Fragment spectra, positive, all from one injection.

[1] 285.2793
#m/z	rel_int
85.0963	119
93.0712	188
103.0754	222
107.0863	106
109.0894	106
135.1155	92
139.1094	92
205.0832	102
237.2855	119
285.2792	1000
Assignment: Tentative composition C18H37O2+. It comes off at 8.0 min.

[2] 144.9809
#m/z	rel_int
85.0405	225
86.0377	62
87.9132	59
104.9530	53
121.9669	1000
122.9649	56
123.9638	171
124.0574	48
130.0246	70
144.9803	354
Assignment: Reads as inorganic or metal-containing ion. (p = 0.65). It comes off at 8.1 min.

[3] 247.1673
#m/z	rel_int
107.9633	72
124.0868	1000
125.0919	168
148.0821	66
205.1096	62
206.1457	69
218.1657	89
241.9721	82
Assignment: Composition C12H19N6+; not identified further. This scan alone may not settle the call. (p = 0.97). It comes off at 8.1 min.

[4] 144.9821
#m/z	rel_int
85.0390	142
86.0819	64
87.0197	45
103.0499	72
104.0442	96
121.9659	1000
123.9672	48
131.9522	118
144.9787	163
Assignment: Reads as inorganic or metal-containing ion. (p = 0.80). It comes off at 8.2 min.

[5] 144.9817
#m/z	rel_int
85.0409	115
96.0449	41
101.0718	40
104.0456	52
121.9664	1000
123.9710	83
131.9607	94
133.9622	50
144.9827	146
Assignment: Tentative composition C2H7ClO3P+. This scan alone may not settle the call. Some main peaks are unassigned, so the spectrum may be mixed. It comes off at 8.2 min.

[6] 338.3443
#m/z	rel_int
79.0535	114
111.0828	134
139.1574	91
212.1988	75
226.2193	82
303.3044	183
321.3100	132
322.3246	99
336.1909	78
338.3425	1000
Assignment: Fragments with one fitting formula: 79.0535 C6H7+. It comes off at 8.2 min.

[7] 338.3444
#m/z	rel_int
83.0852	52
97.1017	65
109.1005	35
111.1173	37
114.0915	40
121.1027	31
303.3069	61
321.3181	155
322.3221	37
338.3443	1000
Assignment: Losses from the precursor: NH3 to 321.3181, H2O + NH3 to 303.3069. Fragments with one fitting formula: 114.0915 C6H12NO+, 111.1173 C8H15+, 109.1005 C8H13+, 97.1017 C7H13+, 83.0852 C6H11+. It comes off at 8.3 min.

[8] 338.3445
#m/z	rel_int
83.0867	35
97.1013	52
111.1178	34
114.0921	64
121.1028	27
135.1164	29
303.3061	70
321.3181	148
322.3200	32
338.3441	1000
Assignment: Losses from the precursor: NH3 to 321.3181, H2O + NH3 to 303.3061. Fragments with one fitting formula: 135.1164 C10H15+, 97.1013 C7H13+. It comes off at 8.3 min.

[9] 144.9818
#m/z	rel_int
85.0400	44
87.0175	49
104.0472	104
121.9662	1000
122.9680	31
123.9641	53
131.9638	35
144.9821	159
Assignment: Reads as inorganic or metal-containing ion. (p = 0.80). It comes off at 8.3 min.

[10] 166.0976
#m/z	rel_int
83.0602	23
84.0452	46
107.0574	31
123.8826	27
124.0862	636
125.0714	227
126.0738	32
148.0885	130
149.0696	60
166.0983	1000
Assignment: Losses from the precursor: C2H2O to 124.0862. Composition C8H12N3O+; not identified further. This scan alone may not settle the call. (p = 0.98). It comes off at 8.5 min.

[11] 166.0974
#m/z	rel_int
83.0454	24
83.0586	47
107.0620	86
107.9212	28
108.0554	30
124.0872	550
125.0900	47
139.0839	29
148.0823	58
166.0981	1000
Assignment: Losses from the precursor: C2H2O to 124.0872. Likely formula C8H11N3O ([M+H]+, ion C8H12N3O+). This scan alone may not settle the call. (p = 0.87). It comes off at 8.5 min.
Structure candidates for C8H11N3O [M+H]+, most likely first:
- 10% N-(2,4-diaminophenyl)acetamide, CC(=O)Nc1ccc(N)cc1N
- 90% other

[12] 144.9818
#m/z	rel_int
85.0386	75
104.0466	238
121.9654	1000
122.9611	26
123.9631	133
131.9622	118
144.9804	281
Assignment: Reads as inorganic or metal-containing ion. (p = 0.80). It comes off at 8.5 min.

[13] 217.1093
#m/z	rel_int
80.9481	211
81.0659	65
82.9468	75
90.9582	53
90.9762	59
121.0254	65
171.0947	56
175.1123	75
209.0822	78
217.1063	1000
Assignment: Reads as inorganic or metal-containing ion. This scan alone may not settle the call. (p = 0.74). It comes off at 8.6 min.

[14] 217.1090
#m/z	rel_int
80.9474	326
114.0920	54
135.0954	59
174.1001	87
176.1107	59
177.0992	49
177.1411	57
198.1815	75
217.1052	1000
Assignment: Reads as inorganic or metal-containing ion. This scan alone may not settle the call. (p = 0.75). It comes off at 8.7 min.

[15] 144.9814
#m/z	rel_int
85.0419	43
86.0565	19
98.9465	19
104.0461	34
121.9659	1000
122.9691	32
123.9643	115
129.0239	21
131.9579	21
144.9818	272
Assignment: Reads as inorganic or metal-containing ion. (p = 0.80). It comes off at 8.7 min.

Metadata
Source: Homo sapiens
Mass spectrometer: impact
Clinical group: healthy
Method: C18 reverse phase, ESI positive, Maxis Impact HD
Time: day 12
Extract: ethanol-water (9:1)
Material: feces
Dataset: Malawi Legume Study
